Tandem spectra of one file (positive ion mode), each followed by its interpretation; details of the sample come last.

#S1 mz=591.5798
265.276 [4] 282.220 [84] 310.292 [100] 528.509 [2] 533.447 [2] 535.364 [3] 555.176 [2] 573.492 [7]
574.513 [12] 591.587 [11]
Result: Ion formula probably C38H75N2O2+. Some main peaks are unassigned, so the spectrum may be mixed. Eluted at 29.4 min.

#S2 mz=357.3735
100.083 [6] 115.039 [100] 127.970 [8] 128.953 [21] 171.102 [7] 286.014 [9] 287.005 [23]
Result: Low-mass fragments fit 115.039 C5H7O3+. No confident formula. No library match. Eluted at 29.3 min.

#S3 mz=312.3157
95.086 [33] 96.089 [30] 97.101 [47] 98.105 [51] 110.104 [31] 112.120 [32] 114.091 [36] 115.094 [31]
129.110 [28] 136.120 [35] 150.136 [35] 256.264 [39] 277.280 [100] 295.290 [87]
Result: Mass differences fit NH3 to 295.290, H2O + NH3 to 277.280. Low-mass fragments fit 97.101 C7H13+, 95.086 C7H11+. No confident formula. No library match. Eluted at 29.2 min.

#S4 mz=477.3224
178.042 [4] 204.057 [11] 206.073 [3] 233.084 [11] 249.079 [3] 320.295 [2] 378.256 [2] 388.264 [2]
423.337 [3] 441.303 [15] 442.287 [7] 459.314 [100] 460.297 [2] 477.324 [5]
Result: Mass differences fit H2O to 459.314, 2 H2O to 441.303. Candidate ion formulas, none certain: C28H46ClN2O2+ (100% of fragment height). Top candidate: [M+H]+ of C28H45ClN2O2. Under C28H46ClN2O2+: fragment formulas: 459.314 C28H44ClN2O+, 442.287 C28H41ClNO+, 441.303 C28H42ClN2+, 233.084 C13H14ClN2+, 204.057 C12H11ClN+, 178.042 C10H9ClN+. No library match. Eluted at 29.8 min.

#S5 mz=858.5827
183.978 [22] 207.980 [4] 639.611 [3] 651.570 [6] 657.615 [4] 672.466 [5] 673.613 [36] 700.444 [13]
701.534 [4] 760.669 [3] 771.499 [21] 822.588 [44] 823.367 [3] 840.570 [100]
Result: Ion formula probably C46H85NO11P+. A better scan would help confirm this. Eluted at 29.6 min.

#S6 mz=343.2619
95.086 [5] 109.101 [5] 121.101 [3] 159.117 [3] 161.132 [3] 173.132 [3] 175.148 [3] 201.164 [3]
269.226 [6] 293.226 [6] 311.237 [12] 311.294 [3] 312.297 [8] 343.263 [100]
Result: Tentatively the lipid FA 22:6 methyl ester (C23H34O2, [M+H]+). Estimated probability 0.59. Eluted at 29.8 min.
Peak assignments: m/z 343.263 precursor; m/z 311.237 C22H31O+ (CH4O lost); m/z 293.226 C22H29+ (CH6O2 lost); m/z 269.226 C20H29+ (C3H6O2 lost); m/z 201.164 C15H21+ (C8H14O2 lost); m/z 175.148 C13H19+ (C10H16O2 lost); m/z 173.132 C13H17+ (C10H18O2 lost); m/z 161.132 C12H17+ (C11H18O2 lost); m/z 159.117 C12H15+ (C11H20O2 lost); m/z 121.101 C9H13+; m/z 109.101 C8H13+; m/z 95.086 C7H11+

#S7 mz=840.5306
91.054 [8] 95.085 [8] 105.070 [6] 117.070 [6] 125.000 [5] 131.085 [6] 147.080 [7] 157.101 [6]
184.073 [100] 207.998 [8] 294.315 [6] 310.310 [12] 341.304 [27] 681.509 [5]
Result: Low-mass fragments fit 157.101 C12H13+, 131.085 C10H11+, 117.070 C9H9+, 105.070 C8H9+, 95.085 C7H11+, 91.054 C7H7+. No confident formula. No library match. Eluted at 29.7 min.

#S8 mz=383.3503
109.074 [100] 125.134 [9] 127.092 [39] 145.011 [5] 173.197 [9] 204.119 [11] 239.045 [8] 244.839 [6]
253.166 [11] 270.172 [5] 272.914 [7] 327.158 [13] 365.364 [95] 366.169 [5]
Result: The ion is C24H47O3+. A better scan would help confirm this. Some main peaks are unassigned, so the spectrum may be mixed. Eluted at 29.3 min.

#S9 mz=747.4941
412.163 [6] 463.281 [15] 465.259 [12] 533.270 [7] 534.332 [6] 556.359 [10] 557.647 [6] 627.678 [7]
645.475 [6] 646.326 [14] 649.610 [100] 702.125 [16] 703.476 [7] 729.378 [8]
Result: Ion formula probably C41H73NaO8P+. A better scan would help confirm this. Eluted at 29.1 min.

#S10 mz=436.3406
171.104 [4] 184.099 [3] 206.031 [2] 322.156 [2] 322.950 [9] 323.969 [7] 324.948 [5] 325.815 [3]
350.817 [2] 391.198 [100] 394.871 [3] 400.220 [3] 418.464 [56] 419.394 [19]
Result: Ion formula probably C26H46NO4+. Some main peaks are unassigned, so the spectrum may be mixed. Eluted at 30.0 min.

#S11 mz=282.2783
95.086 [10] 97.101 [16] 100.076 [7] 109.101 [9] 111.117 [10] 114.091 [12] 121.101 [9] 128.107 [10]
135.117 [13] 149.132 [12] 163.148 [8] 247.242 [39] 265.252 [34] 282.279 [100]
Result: Tentatively the lipid FA 18:1 amide (C18H35NO, [M+H]+). Estimated probability 0.53. Eluted at 29.5 min.
Peak assignments: m/z 282.279 precursor; m/z 265.252 C18H33O+ (NH3 lost); m/z 247.242 C18H31+ (H2O + NH3 lost); m/z 149.132 C11H17+ (C7H19NO lost); m/z 135.117 C10H15+ (C8H21NO lost); m/z 128.107 C7H14NO+ (C11H22 lost); m/z 121.101 C9H13+ (C9H23NO lost); m/z 114.091 C6H12NO+ (C12H24 lost); m/z 111.117 C8H15+ (C10H21NO lost); m/z 109.101 C8H13+ (C10H23NO lost); m/z 100.076 C5H10NO+ (C13H26 lost); m/z 97.101 C7H13+ (C11H23NO lost); m/z 95.086 C7H11+ (C11H25NO lost)

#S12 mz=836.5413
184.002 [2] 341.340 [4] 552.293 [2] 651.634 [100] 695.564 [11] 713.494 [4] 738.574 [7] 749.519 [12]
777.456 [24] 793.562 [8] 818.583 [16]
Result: The ion is C46H79NO10P+. A better scan would help confirm this. Some main peaks are unassigned, so the spectrum may be mixed. Eluted at 29.6 min.

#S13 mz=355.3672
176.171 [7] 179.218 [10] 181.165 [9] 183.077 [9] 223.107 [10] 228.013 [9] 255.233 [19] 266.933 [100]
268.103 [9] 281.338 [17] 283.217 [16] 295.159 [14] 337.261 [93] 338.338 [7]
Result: The ion is C22H47N2O+. A better scan would help confirm this. Some main peaks are unassigned, so the spectrum may be mixed. Eluted at 29.1 min.

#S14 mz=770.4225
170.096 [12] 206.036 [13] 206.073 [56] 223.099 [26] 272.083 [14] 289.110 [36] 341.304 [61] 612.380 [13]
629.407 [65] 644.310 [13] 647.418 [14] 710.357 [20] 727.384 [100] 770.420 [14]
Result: Mass differences fit C2H8NO4P to 629.407. Low-mass fragments fit 170.096 C12H12N+. No confident formula. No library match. Eluted at 29.4 min.

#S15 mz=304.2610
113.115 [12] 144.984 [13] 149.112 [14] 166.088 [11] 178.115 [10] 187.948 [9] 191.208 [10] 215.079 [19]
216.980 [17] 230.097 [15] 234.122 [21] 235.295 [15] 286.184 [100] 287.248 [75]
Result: Ion formula probably C18H35NNaO+. Another ion of the same compound would help confirm this. Some main peaks are unassigned, so the spectrum may be mixed. Eluted at 30.1 min.

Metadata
Sample origin: Mus musculus
Instrument: LTQ Orbitrap Velos
Method: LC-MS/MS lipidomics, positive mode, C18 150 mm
Material: brain cortex
Time: 1 days
Extract: MPLEx chloroform/methanol, lipid phase
Strain: C57BL/6J
Treatment: mock (PBS)
Project: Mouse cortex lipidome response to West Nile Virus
Keywords: omics, lipidomics, WNV
